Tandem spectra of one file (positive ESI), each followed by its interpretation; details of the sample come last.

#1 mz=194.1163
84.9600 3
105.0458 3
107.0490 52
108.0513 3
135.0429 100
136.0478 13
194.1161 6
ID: Tentative composition C11H16NO2+. This scan alone may not settle the call. tR 17 s.

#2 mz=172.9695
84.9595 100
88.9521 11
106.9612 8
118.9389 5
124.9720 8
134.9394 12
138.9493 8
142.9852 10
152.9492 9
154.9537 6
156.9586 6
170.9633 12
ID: Reads as inorganic or metal-containing ion. Confidence 0.80. tR 22 s.

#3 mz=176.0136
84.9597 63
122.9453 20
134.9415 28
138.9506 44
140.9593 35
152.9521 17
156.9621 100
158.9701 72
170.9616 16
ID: Reads as inorganic or metal-containing ion. Confidence 0.80. tR 76 s.

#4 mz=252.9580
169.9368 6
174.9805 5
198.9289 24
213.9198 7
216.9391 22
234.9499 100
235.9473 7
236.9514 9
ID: Reads as inorganic or metal-containing ion. Confidence 0.80. tR 88 s.

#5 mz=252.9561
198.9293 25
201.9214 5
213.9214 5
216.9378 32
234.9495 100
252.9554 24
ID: Reads as inorganic or metal-containing ion. Confidence 0.80. tR 114 s.

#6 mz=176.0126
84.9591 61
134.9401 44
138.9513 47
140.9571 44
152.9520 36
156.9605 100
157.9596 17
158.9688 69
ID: Reads as inorganic or metal-containing ion. Confidence 0.80. tR 127 s.

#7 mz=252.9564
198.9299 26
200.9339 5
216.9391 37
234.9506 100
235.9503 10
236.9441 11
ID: Reads as inorganic or metal-containing ion. Confidence 0.80. tR 168 s.

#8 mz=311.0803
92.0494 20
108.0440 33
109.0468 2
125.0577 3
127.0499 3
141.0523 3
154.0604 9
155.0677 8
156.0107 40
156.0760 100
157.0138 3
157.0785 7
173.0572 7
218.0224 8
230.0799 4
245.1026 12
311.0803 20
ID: [M+H]+ of C12H14N4O4S, probably Sulfadimethoxine, COc1cc(NS(=O)(=O)c2ccc(N)cc2)nc(OC)n1. Class: Benzene and substituted derivatives. Confidence 0.79. tR 276 s.
Peak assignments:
  92.0494 C6H6N+
  108.0440 C6H6NO+
  154.0604 C6H8N3O2+
  156.0107 C6H6NO2S+
  156.0760 C6H10N3O2+
  218.0224 C6H8N3O4S+ loss of C6H7N
  245.1026 C12H13N4O2+ loss of H2O2S
  311.0803 precursor
Possible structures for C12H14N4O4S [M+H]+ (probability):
  Sulfadimethoxine, COc1cc(NS(=O)(=O)c2ccc(N)cc2)nc(OC)n1: 79%
  sulphamoprine, COc1cc(OC)nc(NS(=O)(=O)c2ccc(N)cc2)n1: 9%
  Sulfadoxine, COc1ncnc(NS(=O)(=O)c2ccc(N)cc2)c1OC: 5%
  other: 7%

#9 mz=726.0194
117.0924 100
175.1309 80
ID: Tentative composition C26H30Br2N7O4S2+. This scan alone may not settle the call. tR 571 s.

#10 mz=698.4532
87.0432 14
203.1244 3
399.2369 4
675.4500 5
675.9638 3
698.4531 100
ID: Reads as siloxane background ion. This scan alone may not settle the call. Confidence 0.93. tR 586 s.

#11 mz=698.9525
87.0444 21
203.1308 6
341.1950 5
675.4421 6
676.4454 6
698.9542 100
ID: Reads as siloxane background ion. This scan alone may not settle the call. Confidence 0.93. tR 588 s.

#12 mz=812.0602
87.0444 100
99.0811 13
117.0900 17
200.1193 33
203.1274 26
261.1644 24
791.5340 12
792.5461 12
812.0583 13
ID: Unassigned. tR 627 s.

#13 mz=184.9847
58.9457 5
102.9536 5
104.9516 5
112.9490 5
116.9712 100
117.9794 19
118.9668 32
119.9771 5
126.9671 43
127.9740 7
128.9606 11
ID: Reads as inorganic or metal-containing ion. Confidence 0.80. tR 635 s.

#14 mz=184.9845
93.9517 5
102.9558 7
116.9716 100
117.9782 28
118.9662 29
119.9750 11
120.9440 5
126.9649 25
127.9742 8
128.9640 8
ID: Reads as inorganic or metal-containing ion. Confidence 0.80. tR 668 s.

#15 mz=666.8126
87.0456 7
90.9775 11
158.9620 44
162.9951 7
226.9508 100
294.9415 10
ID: Reads as inorganic or metal-containing ion. Confidence 0.80. tR 696 s.

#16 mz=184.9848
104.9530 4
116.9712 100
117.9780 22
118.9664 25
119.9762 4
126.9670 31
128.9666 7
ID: Reads as inorganic or metal-containing ion. Confidence 0.80. tR 706 s.

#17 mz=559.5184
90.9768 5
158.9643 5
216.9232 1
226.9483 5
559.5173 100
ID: The ion is C34H68N2NaO2+. This ion alone may not settle the call. tR 709 s.

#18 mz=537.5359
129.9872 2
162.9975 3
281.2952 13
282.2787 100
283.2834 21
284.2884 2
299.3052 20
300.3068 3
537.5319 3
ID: Tentatively N-[2-(hexadecanoylamino)ethyl]hexadecanamide, CCCCCCCCCCCCCCCC(=O)NCCNC(=O)CCCCCCCCCCCCCCC or a related isomer (C34H68N2O2, [M+H]+). Class: Fatty Acyls. This scan alone may not settle the call. Confidence 0.60. tR 712 s.
Peak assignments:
  281.2952 C18H37N2+
  282.2787 C18H36NO+
  299.3052 C18H39N2O+
  537.5319 precursor
Possible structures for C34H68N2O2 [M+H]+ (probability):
  N-[2-(hexadecanoylamino)ethyl]hexadecanamide, CCCCCCCCCCCCCCCC(=O)NCCNC(=O)CCCCCCCCCCCCCCC: 60%
  other: 40%

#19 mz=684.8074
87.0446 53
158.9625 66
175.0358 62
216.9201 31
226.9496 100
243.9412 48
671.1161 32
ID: Reads as inorganic or metal-containing ion. Confidence 0.80. tR 714 s.

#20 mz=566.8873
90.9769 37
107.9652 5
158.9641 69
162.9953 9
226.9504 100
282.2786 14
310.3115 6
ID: Reads as inorganic or metal-containing ion. Confidence 0.80. tR 726 s.

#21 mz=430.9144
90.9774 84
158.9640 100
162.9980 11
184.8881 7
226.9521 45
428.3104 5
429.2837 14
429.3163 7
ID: Reads as salt cluster ion (C6H6O12Na7+). Confidence 0.84. tR 727 s.

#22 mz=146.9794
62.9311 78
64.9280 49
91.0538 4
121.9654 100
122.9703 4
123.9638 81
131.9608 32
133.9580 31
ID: Reads as inorganic or metal-containing ion. Confidence 0.80. tR 734 s.

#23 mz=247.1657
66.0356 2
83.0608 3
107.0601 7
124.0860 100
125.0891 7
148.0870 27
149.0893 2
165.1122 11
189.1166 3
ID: Tentative composition C12H19N6+. Confidence 0.74. tR 737 s.
Peak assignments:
  107.0601 C6H7N2+
  124.0860 C6H10N3+
  148.0870 C8H10N3+ loss of C4H9N3

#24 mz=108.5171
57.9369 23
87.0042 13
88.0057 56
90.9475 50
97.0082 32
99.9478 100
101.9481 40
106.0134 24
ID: Reads as inorganic or metal-containing ion. This scan alone may not settle the call. Confidence 0.71. tR 739 s.

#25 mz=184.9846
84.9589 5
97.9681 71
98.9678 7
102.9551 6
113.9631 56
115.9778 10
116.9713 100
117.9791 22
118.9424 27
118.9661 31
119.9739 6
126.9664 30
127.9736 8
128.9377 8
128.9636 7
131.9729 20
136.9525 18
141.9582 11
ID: Reads as inorganic or metal-containing ion. This scan alone may not settle the call. Confidence 0.71. tR 741 s.

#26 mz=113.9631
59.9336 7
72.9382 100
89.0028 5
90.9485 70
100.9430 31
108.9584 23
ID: Reads as inorganic or metal-containing ion. Confidence 0.80. tR 743 s.

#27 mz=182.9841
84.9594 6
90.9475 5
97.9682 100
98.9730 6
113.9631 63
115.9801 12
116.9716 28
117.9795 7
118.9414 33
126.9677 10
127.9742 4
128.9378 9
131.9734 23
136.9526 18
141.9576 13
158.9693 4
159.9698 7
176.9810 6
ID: Reads as inorganic or metal-containing ion. Confidence 0.80. tR 744 s.

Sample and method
Organism or sample type: Mus musculus
Instrument: maXis
Preparation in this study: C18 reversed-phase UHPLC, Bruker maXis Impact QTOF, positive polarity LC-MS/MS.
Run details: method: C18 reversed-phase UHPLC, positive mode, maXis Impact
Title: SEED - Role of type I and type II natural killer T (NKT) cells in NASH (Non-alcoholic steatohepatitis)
